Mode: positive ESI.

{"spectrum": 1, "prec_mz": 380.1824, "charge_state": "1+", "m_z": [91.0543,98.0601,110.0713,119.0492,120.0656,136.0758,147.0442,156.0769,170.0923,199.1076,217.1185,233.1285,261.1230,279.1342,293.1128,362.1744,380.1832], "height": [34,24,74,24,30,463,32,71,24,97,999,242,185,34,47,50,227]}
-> [M+H]+ of C18H25N3O6; probably Tyr-Pro-Thr, CC(O)C(NC(=O)C1CCCN1C(=O)C(N)Cc1ccc(O)cc1)C(=O)O or a near isomer. RT = 0.7 min.
Possible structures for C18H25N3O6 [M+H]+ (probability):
Tyr-Pro-Thr, CC(O)C(NC(=O)C1CCCN1C(=O)C(N)Cc1ccc(O)cc1)C(=O)O (72%)
none of these (28%)
Peak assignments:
110.0713 C5H8N3+
136.0758 C8H10NO+
156.0769 C6H10N3O2+
199.1076 C9H15N2O3+ (C9H11NO3 lost)
217.1185 C9H17N2O4+ (C9H9NO2 lost)
233.1285 C13H17N2O2+ (C5H9NO4 lost)
261.1230 C14H17N2O3+ (C4H9NO3 lost)
293.1128 C14H17N2O5+ (C4H9NO lost)
380.1832 precursor

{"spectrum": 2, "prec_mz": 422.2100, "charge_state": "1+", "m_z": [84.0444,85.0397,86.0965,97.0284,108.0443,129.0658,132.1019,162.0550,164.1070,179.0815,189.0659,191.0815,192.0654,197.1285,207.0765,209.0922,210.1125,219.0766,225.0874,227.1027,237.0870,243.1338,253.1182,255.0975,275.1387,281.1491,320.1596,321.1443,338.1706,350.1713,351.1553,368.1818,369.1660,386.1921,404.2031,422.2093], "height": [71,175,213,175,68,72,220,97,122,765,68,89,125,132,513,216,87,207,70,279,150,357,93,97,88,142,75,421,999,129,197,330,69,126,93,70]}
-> Low-mass fragments fit 129.0658 C5H9N2O2+, 86.0965 C5H12N+, 85.0397 C3H5N2O+, 84.0444 C4H6NO+. Commonly read as 86.0965 (leucine or isoleucine immonium), though other structures fit. No confident formula. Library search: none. RT = 0.7 min

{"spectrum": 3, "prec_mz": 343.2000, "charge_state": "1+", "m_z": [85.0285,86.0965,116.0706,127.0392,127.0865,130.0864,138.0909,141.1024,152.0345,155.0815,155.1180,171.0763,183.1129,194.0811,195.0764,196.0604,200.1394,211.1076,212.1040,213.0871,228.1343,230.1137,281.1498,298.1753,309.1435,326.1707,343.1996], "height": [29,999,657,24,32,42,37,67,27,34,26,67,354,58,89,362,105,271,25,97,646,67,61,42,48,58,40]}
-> Tentatively Leu-Asn-Pro, CC(C)CC(N)C(=O)NC(CC(N)=O)C(=O)N1CCCC1C(=O)O or a related isomer (C15H26N4O5, [M+H]+). RT = 0.7 min.
Possible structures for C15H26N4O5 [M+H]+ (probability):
Leu-Asn-Pro, CC(C)CC(N)C(=O)NC(CC(N)=O)C(=O)N1CCCC1C(=O)O (54%)
Ile-Asn-Pro, CCC(C)C(N)C(=O)NC(CC(N)=O)C(=O)N1CCCC1C(=O)O (8%)
none of these (38%)
Peak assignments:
86.0965 C5H12N+
116.0706 C5H10NO2+
130.0864 C6H12NO2+
141.1024 C7H13N2O+
171.0763 C7H11N2O3+ (C8H16N2O2 lost)
183.1129 C9H15N2O2+ (C6H12N2O3 lost)
194.0811 C10H12NO3+ (C5H15N3O2 lost)
195.0764 C9H11N2O3+ (C6H16N2O2 lost)
196.0604 C9H10NO4+ (C6H17N3O lost)
200.1394 C9H18N3O2+ (C6H9NO3 lost)
211.1076 C10H15N2O3+ (C5H12N2O2 lost)
213.0871 C9H13N2O4+ (C6H14N2O lost)
228.1343 C10H18N3O3+ (C5H9NO2 lost)
230.1137 C9H16N3O4+ (C6H11NO lost)
281.1498 C14H21N2O4+ (CH6N2O lost)
298.1753 C14H24N3O4+ (CH3NO lost)
326.1707 C15H24N3O5+ (NH3 lost)
343.1996 precursor

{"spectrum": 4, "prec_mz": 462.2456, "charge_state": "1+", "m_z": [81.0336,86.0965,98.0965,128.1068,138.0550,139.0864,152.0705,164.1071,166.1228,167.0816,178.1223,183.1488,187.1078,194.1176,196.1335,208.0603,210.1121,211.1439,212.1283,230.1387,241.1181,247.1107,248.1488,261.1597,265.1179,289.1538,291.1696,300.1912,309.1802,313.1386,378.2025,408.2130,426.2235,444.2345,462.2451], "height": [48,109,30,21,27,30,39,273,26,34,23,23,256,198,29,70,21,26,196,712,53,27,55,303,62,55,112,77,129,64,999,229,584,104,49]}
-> Ion C20H36N3O9+, likely [M+H]+ of C20H35N3O9; structure open. Class: Carboxylic acids and derivatives. A better scan would help confirm this. RT = 0.7 min.
Possible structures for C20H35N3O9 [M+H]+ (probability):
CCC(C)C(NCC(=O)C(O)C(O)C(O)CO)C(=O)N1CCCC1C(=O)NC(C)C(=O)O (in silico) (7%)
CC(C)CC(NCC(=O)C(O)C(O)C(O)CO)C(=O)N1CCCC1C(=O)NC(C)C(=O)O (in silico) (7%)
none of these (86%)
Peak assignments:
81.0336 C5H5O+
86.0965 C5H12N+
164.1071 C10H14NO+
187.1078 C8H15N2O3+
194.1176 C11H16NO2+
208.0603 C10H10NO4+
212.1283 C11H18NO3+
230.1387 C11H20NO4+
241.1181 C11H17N2O4+
248.1488 C11H22NO5+
300.1912 C14H26N3O4+ (C6H10O5 lost)
309.1802 C16H25N2O4+ (C4H11NO5 lost)
313.1386 C14H21N2O6+ (C6H15NO3 lost)
378.2025 C19H28N3O5+ (CH8O4 lost)
408.2130 C20H30N3O6+ (3 H2O lost)
426.2235 C20H32N3O7+ (2 H2O lost)
444.2345 C20H34N3O8+ (H2O lost)
462.2451 precursor

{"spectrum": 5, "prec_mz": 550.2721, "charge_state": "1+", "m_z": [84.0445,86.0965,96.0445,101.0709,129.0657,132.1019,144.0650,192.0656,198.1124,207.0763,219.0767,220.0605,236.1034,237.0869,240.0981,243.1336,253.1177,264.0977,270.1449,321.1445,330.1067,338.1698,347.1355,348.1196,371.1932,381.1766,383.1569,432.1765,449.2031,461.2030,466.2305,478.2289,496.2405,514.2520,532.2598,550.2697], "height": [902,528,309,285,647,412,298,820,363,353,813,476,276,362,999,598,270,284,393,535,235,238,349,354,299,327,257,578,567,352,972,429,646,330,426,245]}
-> Losses from the precursor: H2O to 532.2598, 2 H2O to 514.2520, 3 H2O to 496.2405. Low-mass fragments fit 144.0650 C6H10NO3+, 129.0657 C5H9N2O2+, 101.0709 C4H9N2O+, 86.0965 C5H12N+, 84.0445 C4H6NO+. Commonly read as 86.0965 (leucine or isoleucine immonium), 84.0445 (glutamate or glutamine fragment), though other structures fit. No confident formula. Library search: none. RT = 0.7 min

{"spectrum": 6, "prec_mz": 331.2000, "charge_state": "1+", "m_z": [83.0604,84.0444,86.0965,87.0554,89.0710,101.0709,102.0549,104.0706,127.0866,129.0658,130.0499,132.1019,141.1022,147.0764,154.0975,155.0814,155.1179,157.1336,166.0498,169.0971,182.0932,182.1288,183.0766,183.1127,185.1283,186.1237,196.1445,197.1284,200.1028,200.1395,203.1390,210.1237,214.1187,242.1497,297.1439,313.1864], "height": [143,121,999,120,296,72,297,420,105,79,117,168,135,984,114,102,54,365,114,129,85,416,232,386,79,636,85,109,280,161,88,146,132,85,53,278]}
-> Low-mass fragments fit 147.0764 C5H11N2O3+, 130.0499 C5H8NO3+, 129.0658 C5H9N2O2+, 104.0706 C4H10NO2+, 102.0549 C4H8NO2+, 101.0709 C4H9N2O+, 89.0710 C3H9N2O+, 87.0554 C3H7N2O+, 86.0965 C5H12N+, 84.0444 C4H6NO+, 83.0604 C4H7N2+. Commonly read as 86.0965 (leucine or isoleucine immonium), though other structures fit. No confident formula. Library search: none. RT = 0.7 min

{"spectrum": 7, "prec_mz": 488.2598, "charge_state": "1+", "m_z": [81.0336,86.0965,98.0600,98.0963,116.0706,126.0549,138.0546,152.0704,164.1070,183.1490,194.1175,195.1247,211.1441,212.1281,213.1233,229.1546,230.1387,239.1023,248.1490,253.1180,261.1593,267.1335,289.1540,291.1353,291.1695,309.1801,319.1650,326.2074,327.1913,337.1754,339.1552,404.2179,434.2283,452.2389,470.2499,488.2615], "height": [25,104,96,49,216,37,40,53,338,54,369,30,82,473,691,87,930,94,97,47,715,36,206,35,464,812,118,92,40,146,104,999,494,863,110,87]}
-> Ion C22H38N3O9+, likely [M+H]+ of C22H37N3O9; structure open. RT = 0.7 min.
Possible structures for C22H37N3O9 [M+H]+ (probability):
CC(C)CC(NCC(=O)C(O)C(O)C(O)CO)C(=O)N1CCCC1C(=O)N1CCCC1C(=O)O (in silico) (9%)
CCC(C)C(NCC(=O)C(O)C(O)C(O)CO)C(=O)N1CCCC1C(=O)N1CCCC1C(=O)O (in silico) (5%)
none of these (86%)
Peak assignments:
86.0965 C5H12N+
98.0600 C5H8NO+
98.0963 C6H12N+
116.0706 C5H10NO2+
138.0546 C7H8NO2+
152.0704 C8H10NO2+
164.1070 C10H14NO+
183.1490 C10H19N2O+
194.1175 C11H16NO2+
211.1441 C11H19N2O2+
212.1281 C11H18NO3+
213.1233 C10H17N2O3+
229.1546 C11H21N2O3+
230.1387 C11H20NO4+
239.1023 C11H15N2O4+
248.1490 C11H22NO5+
253.1180 C12H17N2O4+
261.1593 C15H21N2O2+
291.1695 C16H23N2O3+ (C6H15NO6 lost)
309.1801 C16H25N2O4+ (C6H13NO5 lost)
326.2074 C16H28N3O4+ (C6H10O5 lost)
327.1913 C16H27N2O5+ (C6H11NO4 lost)
337.1754 C17H25N2O5+ (C5H13NO4 lost)
339.1552 C16H23N2O6+ (C6H15NO3 lost)
404.2179 C21H30N3O5+ (CH8O4 lost)
434.2283 C22H32N3O6+ (3 H2O lost)
452.2389 C22H34N3O7+ (2 H2O lost)
470.2499 C22H36N3O8+ (H2O lost)
488.2615 precursor

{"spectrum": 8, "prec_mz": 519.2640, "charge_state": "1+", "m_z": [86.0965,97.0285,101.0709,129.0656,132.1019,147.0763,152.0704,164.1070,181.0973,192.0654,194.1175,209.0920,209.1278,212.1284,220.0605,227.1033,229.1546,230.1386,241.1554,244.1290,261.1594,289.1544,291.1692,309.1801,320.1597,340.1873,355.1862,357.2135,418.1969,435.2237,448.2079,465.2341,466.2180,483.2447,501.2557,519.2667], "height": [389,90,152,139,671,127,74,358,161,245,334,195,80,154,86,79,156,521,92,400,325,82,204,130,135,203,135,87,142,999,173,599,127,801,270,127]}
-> Ion C22H39N4O10+, likely [M+H]+ of C22H38N4O10; structure open. Class: Carboxylic acids and derivatives. RT = 0.8 min.
Peak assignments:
86.0965 C5H12N+
97.0285 C5H5O2+
101.0709 C4H9N2O+
129.0656 C5H9N2O2+
132.1019 C6H14NO2+
147.0763 C5H11N2O3+
152.0704 C8H10NO2+
164.1070 C10H14NO+
181.0973 C9H13N2O2+
192.0654 C10H10NO3+
194.1175 C11H16NO2+
209.0920 C10H13N2O3+
209.1278 C11H17N2O2+
212.1284 C11H18NO3+
220.0605 C11H10NO4+
227.1033 C10H15N2O4+
229.1546 C11H21N2O3+
230.1386 C11H20NO4+
241.1554 C12H21N2O3+
244.1290 C10H18N3O4+
261.1594 C15H21N2O2+
291.1692 C16H23N2O3+
309.1801 C16H25N2O4+
340.1873 C16H26N3O5+ (C6H13NO5 lost)
355.1862 C17H27N2O6+ (C5H12N2O4 lost)
357.2135 C16H29N4O5+ (C6H10O5 lost)
418.1969 C21H28N3O6+ (CH11NO4 lost)
448.2079 C22H30N3O7+ (H9NO3 lost)
465.2341 C22H33N4O7+ (3 H2O lost)
466.2180 C22H32N3O8+ (2 H2O + NH3 lost)
483.2447 C22H35N4O8+ (2 H2O lost)
501.2557 C22H37N4O9+ (H2O lost)
519.2667 precursor

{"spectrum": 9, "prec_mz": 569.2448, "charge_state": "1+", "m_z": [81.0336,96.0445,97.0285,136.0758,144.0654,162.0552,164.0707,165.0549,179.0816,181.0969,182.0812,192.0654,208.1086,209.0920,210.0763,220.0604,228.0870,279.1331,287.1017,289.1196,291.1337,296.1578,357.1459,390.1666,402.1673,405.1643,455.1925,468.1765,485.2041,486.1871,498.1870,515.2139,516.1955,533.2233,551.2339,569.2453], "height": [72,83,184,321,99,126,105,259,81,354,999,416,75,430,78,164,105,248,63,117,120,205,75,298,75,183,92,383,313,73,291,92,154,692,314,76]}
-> Ion C25H37N4O11+, likely [M+H]+ of C25H36N4O11; structure open. RT = 0.8 min.
Possible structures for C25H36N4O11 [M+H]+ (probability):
NC(=O)CCC(NCC(=O)C(O)C(O)C(O)CO)C(=O)N1CCCC1C(=O)NC(Cc1ccc(O)cc1)C(=O)O (in silico) (11%)
none of these (89%)
Peak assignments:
81.0336 C5H5O+
96.0445 C5H6NO+
97.0285 C5H5O2+
136.0758 C8H10NO+
144.0654 C6H10NO3+
162.0552 C9H8NO2+
164.0707 C9H10NO2+
165.0549 C9H9O3+
179.0816 C9H11N2O2+
181.0969 C9H13N2O2+
182.0812 C9H12NO3+
192.0654 C10H10NO3+
208.1086 C10H14N3O2+
209.0920 C10H13N2O3+
210.0763 C10H12NO4+
220.0604 C11H10NO4+
228.0870 C10H14NO5+
279.1331 C14H19N2O4+
287.1017 C15H15N2O4+
289.1196 C15H17N2O4+
291.1337 C15H19N2O4+
357.1459 C19H21N2O5+
390.1666 C19H24N3O6+ (C6H13NO5 lost)
402.1673 C20H24N3O6+ (C5H13NO5 lost)
405.1643 C20H25N2O7+ (C5H12N2O4 lost)
468.1765 C24H26N3O7+ (CH11NO4 lost)
486.1871 C24H28N3O8+ (CH9NO3 lost)
498.1870 C25H28N3O8+ (H9NO3 lost)
515.2139 C25H31N4O8+ (3 H2O lost)
516.1955 C25H30N3O9+ (2 H2O + NH3 lost)
533.2233 C25H33N4O9+ (2 H2O lost)
551.2339 C25H35N4O10+ (H2O lost)
569.2453 precursor

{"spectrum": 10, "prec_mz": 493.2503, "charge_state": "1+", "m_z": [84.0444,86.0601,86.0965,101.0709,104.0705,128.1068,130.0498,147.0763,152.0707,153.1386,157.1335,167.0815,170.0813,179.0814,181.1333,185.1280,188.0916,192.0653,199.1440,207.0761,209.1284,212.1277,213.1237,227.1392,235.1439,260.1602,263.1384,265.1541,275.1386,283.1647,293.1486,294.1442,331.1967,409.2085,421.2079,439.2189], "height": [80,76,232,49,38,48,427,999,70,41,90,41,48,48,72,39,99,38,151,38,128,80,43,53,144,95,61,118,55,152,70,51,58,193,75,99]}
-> Ion C20H37N4O10+, likely [M+H]+ of C20H36N4O10; structure open. RT = 0.8 min.
Possible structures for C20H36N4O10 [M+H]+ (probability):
CC(C)CC(NC(=O)C(C)NCC(=O)C(O)C(O)C(O)CO)C(=O)NC(CCC(N)=O)C(=O)O (in silico) (7%)
CCC(C)C(NC(=O)C(C)NCC(=O)C(O)C(O)C(O)CO)C(=O)NC(CCC(N)=O)C(=O)O (in silico) (4%)
none of these (89%)
Peak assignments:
84.0444 C4H6NO+
86.0601 C4H8NO+
86.0965 C5H12N+
101.0709 C4H9N2O+
128.1068 C7H14NO+
130.0498 C5H8NO3+
147.0763 C5H11N2O3+
152.0707 C8H10NO2+
153.1386 C9H17N2+
157.1335 C8H17N2O+
167.0815 C8H11N2O2+
170.0813 C8H12NO3+
179.0814 C9H11N2O2+
181.1333 C10H17N2O+
188.0916 C8H14NO4+
199.1440 C10H19N2O2+
209.1284 C11H17N2O2+
212.1277 C11H18NO3+
213.1237 C10H17N2O3+
227.1392 C11H19N2O3+
235.1439 C13H19N2O2+
260.1602 C11H22N3O4+
263.1384 C14H19N2O3+
265.1541 C14H21N2O3+
283.1647 C14H23N2O4+
331.1967 C14H27N4O5+ (C6H10O5 lost)
439.2189 C20H31N4O7+ (3 H2O lost)

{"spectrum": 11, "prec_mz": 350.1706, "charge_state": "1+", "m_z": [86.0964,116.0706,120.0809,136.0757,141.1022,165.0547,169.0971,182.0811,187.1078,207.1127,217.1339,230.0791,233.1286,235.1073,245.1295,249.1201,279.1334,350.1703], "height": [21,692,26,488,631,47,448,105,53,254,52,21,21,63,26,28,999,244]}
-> [M+H]+ of C17H23N3O5; probably Ala-Tyr-Pro, CC(N)C(=O)NC(Cc1ccc(O)cc1)C(=O)N1CCCC1C(=O)O or a near isomer. RT = 0.8 min.
Possible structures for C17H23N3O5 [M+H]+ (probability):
Ala-Tyr-Pro, CC(N)C(=O)NC(Cc1ccc(O)cc1)C(=O)N1CCCC1C(=O)O (71%)
none of these (29%)
Peak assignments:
116.0706 C5H10NO2+
136.0757 C8H10NO+
141.1022 C7H13N2O+
165.0547 C9H9O3+ (C8H15N3O2 lost)
169.0971 C8H13N2O2+ (C9H11NO3 lost)
182.0811 C9H12NO3+ (C8H12N2O2 lost)
187.1078 C8H15N2O3+ (C9H9NO2 lost)
207.1127 C11H15N2O2+ (C6H9NO3 lost)
217.1339 C13H17N2O+ (C4H7NO4 lost)
235.1073 C12H15N2O3+ (C5H9NO2 lost)
279.1334 C14H19N2O4+ (C3H5NO lost)
350.1703 precursor

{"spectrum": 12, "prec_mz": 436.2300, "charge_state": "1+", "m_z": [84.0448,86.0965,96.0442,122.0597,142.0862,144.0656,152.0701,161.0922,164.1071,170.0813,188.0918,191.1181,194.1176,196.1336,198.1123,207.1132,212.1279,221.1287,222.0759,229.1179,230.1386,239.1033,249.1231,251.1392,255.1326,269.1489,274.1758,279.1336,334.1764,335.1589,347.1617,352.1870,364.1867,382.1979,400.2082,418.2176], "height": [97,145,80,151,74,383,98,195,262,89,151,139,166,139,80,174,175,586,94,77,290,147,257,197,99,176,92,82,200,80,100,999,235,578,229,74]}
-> Tentative composition C18H34N3O9+. A better scan would help confirm this. RT = 0.8 min.
Peak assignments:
84.0448 C4H6NO+
86.0965 C5H12N+
96.0442 C5H6NO+
122.0597 C7H8NO+
142.0862 C7H12NO2+
144.0656 C6H10NO3+
152.0701 C8H10NO2+
161.0922 C6H13N2O3+
164.1071 C10H14NO+
170.0813 C8H12NO3+
188.0918 C8H14NO4+
191.1181 C11H15N2O+
194.1176 C11H16NO2+
196.1336 C11H18NO2+
198.1123 C10H16NO3+
207.1132 C11H15N2O2+
212.1279 C11H18NO3+
221.1287 C12H17N2O2+
222.0759 C11H12NO4+
229.1179 C10H17N2O4+
230.1386 C11H20NO4+
239.1033 C11H15N2O4+ (C7H19NO5 lost)
255.1326 C12H19N2O4+ (C6H15NO5 lost)
269.1489 C13H21N2O4+ (C5H13NO5 lost)
274.1758 C12H24N3O4+ (C6H10O5 lost)
334.1764 C17H24N3O4+ (CH10O5 lost)
335.1589 C17H23N2O5+ (CH11NO4 lost)
347.1617 C18H23N2O5+ (H11NO4 lost)
352.1870 C17H26N3O5+ (CH8O4 lost)
364.1867 C18H26N3O5+ (H8O4 lost)
382.1979 C18H28N3O6+ (3 H2O lost)
400.2082 C18H30N3O7+ (2 H2O lost)
418.2176 C18H32N3O8+ (H2O lost)

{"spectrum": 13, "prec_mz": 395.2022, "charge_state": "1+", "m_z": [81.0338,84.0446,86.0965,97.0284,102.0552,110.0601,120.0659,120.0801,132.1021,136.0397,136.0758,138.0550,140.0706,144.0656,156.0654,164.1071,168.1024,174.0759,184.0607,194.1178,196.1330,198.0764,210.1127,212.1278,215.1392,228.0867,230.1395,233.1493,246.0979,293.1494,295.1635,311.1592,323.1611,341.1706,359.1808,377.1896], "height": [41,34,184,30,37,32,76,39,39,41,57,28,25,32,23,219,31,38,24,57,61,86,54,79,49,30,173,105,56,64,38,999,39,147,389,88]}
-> Ion C16H31N2O9+, likely [M+H]+ of C16H30N2O9; structure open. RT = 0.8 min.
Peak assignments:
81.0338 C5H5O+
86.0965 C5H12N+
120.0659 C4H10NO3+
136.0397 C7H6NO2+
136.0758 C8H10NO+
164.1071 C10H14NO+
194.1178 C11H16NO2+
196.1330 C11H18NO2+ (C5H13NO7 lost)
198.0764 C9H12NO4+ (C7H19NO5 lost)
210.1127 C11H16NO3+ (C5H15NO6 lost)
212.1278 C11H18NO3+ (C5H13NO6 lost)
215.1392 C10H19N2O3+ (C6H12O6 lost)
230.1395 C11H20NO4+ (C5H11NO5 lost)
233.1493 C10H21N2O4+ (C6H10O5 lost)
246.0979 C10H16NO6+ (C6H15NO3 lost)
293.1494 C15H21N2O4+ (CH10O5 lost)
311.1592 C15H23N2O5+ (CH8O4 lost)
341.1706 C16H25N2O6+ (3 H2O lost)
359.1808 C16H27N2O7+ (2 H2O lost)
377.1896 C16H29N2O8+ (H2O lost)

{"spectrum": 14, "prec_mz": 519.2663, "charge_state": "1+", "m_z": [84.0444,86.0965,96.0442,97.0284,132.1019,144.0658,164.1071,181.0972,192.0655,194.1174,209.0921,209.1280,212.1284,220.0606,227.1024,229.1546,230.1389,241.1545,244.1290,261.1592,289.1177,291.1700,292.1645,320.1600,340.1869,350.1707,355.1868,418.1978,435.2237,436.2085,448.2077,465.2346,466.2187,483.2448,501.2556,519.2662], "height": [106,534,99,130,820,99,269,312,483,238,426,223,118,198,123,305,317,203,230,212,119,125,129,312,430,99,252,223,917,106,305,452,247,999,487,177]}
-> Ion C22H39N4O10+, likely [M+H]+ of C22H38N4O10; structure open. A better scan would help confirm this. RT = 0.8 min.
Peak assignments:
84.0444 C4H6NO+
86.0965 C5H12N+
96.0442 C5H6NO+
97.0284 C5H5O2+
132.1019 C6H14NO2+
144.0658 C6H10NO3+
164.1071 C10H14NO+
181.0972 C9H13N2O2+
192.0655 C10H10NO3+
194.1174 C11H16NO2+
209.0921 C10H13N2O3+
209.1280 C11H17N2O2+
212.1284 C11H18NO3+
220.0606 C11H10NO4+
227.1024 C10H15N2O4+
229.1546 C11H21N2O3+
230.1389 C11H20NO4+
241.1545 C12H21N2O3+
244.1290 C10H18N3O4+
261.1592 C15H21N2O2+
291.1700 C16H23N2O3+
292.1645 C15H22N3O3+
320.1600 C18H24O5+•
340.1869 C16H26N3O5+ (C6H13NO5 lost)
355.1868 C17H27N2O6+ (C5H12N2O4 lost)
418.1978 C21H28N3O6+ (CH11NO4 lost)
436.2085 C21H30N3O7+ (CH9NO3 lost)
448.2077 C22H30N3O7+ (H9NO3 lost)
465.2346 C22H33N4O7+ (3 H2O lost)
466.2187 C22H32N3O8+ (2 H2O + NH3 lost)
483.2448 C22H35N4O8+ (2 H2O lost)
501.2556 C22H37N4O9+ (H2O lost)
519.2662 precursor

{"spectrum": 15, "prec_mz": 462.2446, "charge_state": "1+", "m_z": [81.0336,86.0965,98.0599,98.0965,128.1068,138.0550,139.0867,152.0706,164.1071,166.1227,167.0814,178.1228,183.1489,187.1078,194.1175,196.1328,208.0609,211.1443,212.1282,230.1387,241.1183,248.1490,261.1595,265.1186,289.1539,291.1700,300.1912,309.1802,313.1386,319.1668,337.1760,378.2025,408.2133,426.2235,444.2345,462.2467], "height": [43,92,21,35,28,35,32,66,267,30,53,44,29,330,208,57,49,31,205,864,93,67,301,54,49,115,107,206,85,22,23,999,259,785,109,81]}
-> Ion C20H36N3O9+, likely [M+H]+ of C20H35N3O9; structure open. Class: Carboxylic acids and derivatives. A better scan would help confirm this. RT = 0.8 min.
Possible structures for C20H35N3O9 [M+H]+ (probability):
CCC(C)C(NCC(=O)C(O)C(O)C(O)CO)C(=O)N1CCCC1C(=O)NC(C)C(=O)O (in silico) (7%)
CC(C)CC(NCC(=O)C(O)C(O)C(O)CO)C(=O)N1CCCC1C(=O)NC(C)C(=O)O (in silico) (7%)
none of these (86%)
Peak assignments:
81.0336 C5H5O+
86.0965 C5H12N+
152.0706 C8H10NO2+
164.1071 C10H14NO+
167.0814 C8H11N2O2+
178.1228 C11H16NO+
187.1078 C8H15N2O3+
194.1175 C11H16NO2+
196.1328 C11H18NO2+
208.0609 C10H10NO4+
212.1282 C11H18NO3+
230.1387 C11H20NO4+
241.1183 C11H17N2O4+
248.1490 C11H22NO5+
300.1912 C14H26N3O4+ (C6H10O5 lost)
309.1802 C16H25N2O4+ (C4H11NO5 lost)
313.1386 C14H21N2O6+ (C6H15NO3 lost)
378.2025 C19H28N3O5+ (CH8O4 lost)
408.2133 C20H30N3O6+ (3 H2O lost)
426.2235 C20H32N3O7+ (2 H2O lost)
444.2345 C20H34N3O8+ (H2O lost)
462.2467 precursor

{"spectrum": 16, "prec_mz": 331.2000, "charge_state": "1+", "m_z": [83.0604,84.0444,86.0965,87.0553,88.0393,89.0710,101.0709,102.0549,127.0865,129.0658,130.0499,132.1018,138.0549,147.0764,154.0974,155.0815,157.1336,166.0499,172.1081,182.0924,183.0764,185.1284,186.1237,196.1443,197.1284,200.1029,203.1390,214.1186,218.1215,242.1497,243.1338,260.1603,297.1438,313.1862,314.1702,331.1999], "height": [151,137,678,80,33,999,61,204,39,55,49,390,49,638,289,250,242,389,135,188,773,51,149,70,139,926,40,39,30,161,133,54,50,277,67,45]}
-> Low-mass fragments fit 147.0764 C5H11N2O3+, 129.0658 C5H9N2O2+, 102.0549 C4H8NO2+, 101.0709 C4H9N2O+, 89.0710 C3H9N2O+, 87.0553 C3H7N2O+, 86.0965 C5H12N+, 84.0444 C4H6NO+, 83.0604 C4H7N2+. Commonly read as 86.0965 (leucine or isoleucine immonium), though other structures fit. No confident formula. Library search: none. RT = 0.8 min

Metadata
Organism or sample type: Zea mays, Bacillus subtilis
Acquired on: Q-Exactive
Preparation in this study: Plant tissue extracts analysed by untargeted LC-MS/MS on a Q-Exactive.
Time: time point T1
Material: seed
Title: Corn Time Laps II
MassIVE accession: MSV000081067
